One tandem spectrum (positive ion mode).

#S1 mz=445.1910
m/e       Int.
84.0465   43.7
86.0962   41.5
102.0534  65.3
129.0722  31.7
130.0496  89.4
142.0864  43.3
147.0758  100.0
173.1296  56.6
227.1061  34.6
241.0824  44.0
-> Small ions: 102.0534 C4H8NO2+, 86.0962 C5H12N+. Tentative formulas, best first: C22H29N4O4S+ (91% of fragment height). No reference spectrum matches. It comes off at 131 s.

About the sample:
Source given for the study: environmental samples
Acquired on: maXis
Preparation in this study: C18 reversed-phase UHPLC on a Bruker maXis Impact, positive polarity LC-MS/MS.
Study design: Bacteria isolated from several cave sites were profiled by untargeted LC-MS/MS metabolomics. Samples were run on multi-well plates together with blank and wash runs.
Material: bacterial isolate
Setting: cave
Data set: Cave Bacteria Metabolic Profiling
